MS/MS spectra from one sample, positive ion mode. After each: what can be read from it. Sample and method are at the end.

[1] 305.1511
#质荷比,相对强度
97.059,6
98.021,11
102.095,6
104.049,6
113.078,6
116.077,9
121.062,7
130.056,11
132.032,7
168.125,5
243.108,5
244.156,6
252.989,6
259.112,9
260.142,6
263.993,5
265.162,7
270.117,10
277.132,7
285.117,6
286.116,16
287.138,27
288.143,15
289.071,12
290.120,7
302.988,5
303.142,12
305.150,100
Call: No formula scored well. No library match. Retention time: 6.7 min.

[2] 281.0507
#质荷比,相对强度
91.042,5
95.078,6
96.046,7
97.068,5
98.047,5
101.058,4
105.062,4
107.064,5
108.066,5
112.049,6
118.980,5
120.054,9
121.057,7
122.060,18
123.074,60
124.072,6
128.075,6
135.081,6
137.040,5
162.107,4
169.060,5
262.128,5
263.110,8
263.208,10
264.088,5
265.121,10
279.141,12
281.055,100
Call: No formula scored well. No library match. Retention time: 5.8 min.

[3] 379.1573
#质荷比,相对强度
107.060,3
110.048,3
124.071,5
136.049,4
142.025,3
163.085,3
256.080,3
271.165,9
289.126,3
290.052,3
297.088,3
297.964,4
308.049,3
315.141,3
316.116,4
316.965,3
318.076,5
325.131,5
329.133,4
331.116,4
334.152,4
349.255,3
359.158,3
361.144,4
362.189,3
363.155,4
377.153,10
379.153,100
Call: Losses from the precursor: CH2O2 + H2O to 315.141. Fragments with one fitting formula: 107.060 C6H7N2+. No formula scored well. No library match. Retention time: 6.9 min.

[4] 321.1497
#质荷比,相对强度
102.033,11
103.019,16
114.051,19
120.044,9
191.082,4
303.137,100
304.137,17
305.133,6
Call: Formula candidates: C13H25N2O5S+ (score 0.08, explains 68%). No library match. Retention time: 7.2 min.

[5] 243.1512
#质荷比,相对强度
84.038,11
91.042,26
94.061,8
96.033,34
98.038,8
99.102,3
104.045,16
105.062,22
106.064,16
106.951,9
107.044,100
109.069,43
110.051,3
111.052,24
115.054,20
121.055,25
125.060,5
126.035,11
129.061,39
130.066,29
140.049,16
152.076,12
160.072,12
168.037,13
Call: Fragments with one fitting formula: 130.066 C9H8N+, 115.054 C9H7+. Possible markers: 130.066 (indole methylene). No formula scored well. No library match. Retention time: 6.1 min.

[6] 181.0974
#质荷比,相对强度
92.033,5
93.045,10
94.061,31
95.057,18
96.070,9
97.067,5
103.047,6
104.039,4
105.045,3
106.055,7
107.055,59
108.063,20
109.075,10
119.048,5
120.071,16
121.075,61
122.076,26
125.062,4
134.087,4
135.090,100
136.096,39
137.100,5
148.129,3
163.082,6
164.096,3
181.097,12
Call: The ion is C9H13N2O2+. Some main peaks are unassigned, so the spectrum may be mixed. Retention time: 6.8 min.

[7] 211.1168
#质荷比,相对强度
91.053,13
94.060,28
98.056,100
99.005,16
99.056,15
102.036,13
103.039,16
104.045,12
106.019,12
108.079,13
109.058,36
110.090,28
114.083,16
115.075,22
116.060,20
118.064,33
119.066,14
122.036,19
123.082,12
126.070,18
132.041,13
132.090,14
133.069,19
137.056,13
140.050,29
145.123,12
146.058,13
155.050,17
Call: Losses from the precursor: C6H6 to 133.069. Fragments with one fitting formula: 123.082 C8H11O+, 99.056 C4H7N2O+. No formula scored well. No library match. Retention time: 5.7 min.

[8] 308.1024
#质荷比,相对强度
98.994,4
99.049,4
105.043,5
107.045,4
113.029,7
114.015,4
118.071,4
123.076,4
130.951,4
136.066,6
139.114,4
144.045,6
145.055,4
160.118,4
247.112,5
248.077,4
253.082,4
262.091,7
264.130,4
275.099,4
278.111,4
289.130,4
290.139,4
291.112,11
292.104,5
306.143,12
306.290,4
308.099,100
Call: No formula scored well. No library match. Retention time: 7.0 min.

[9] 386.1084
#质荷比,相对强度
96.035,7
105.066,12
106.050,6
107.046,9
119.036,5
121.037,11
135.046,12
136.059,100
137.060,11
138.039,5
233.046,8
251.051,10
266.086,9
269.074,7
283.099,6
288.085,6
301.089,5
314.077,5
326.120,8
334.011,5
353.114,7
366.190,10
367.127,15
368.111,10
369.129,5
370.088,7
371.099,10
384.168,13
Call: Fragments with one fitting formula: 106.050 C3H8NO3+, 105.066 C3H9N2O2+. No formula scored well. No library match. Retention time: 6.0 min.

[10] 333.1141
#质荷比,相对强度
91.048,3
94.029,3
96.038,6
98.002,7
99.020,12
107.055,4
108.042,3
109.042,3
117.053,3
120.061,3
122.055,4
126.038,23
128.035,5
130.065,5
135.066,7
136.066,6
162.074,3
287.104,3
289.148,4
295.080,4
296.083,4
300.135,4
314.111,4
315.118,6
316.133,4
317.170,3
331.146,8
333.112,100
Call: Fragments with one fitting formula: 130.065 C9H8N+, 128.035 C5H6NO3+. Possible markers: 130.065 (indole methylene). No formula scored well. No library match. Retention time: 7.1 min.

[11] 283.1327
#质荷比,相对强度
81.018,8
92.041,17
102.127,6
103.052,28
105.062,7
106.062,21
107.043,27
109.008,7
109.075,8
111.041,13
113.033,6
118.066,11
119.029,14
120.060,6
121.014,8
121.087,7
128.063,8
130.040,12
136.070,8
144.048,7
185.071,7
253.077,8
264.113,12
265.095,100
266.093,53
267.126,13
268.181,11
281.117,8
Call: Fragments with one fitting formula: 121.087 C5H13O3+, 118.066 C8H8N+, 102.127 C6H16N+. No formula scored well. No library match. Retention time: 6.4 min.

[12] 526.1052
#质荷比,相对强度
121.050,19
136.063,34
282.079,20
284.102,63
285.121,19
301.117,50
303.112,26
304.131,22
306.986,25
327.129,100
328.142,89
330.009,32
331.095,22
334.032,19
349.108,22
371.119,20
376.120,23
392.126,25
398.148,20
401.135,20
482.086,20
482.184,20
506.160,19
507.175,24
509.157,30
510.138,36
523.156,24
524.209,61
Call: Formula candidates: C26H19F3N3O4S+ (score 0.39, explains 72%). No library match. Retention time: 6.0 min.

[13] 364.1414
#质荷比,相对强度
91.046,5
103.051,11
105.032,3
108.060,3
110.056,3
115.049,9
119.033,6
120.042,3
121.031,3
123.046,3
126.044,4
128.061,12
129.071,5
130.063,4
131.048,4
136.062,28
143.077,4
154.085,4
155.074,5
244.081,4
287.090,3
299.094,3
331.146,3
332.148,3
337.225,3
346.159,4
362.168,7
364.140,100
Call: Fragments with one fitting formula: 129.071 C10H9+, 115.049 C4H7N2O2+. No formula scored well. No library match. Retention time: 6.9 min.

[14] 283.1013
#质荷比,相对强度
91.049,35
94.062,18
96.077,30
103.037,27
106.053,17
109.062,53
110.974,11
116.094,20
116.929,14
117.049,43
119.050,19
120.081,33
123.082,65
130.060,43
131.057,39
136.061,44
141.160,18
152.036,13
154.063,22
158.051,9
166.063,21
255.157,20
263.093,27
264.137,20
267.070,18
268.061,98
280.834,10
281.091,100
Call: Losses from the precursor: C6H12O6 to 103.037. No formula scored well. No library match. Retention time: 5.7 min.

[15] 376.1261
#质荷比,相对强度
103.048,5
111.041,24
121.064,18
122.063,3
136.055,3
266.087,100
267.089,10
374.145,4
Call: Formula candidates: C19H17F3N3O2+ (score 0.09, explains 64%). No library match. Retention time: 6.2 min.

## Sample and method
Sample origin: Niallia circulans
MS platform: micrOTOF-Q II
Preparation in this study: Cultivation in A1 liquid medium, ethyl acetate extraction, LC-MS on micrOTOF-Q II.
Extract: ethyl acetate
Medium: A1 liquid medium
Material: culture extract
Title: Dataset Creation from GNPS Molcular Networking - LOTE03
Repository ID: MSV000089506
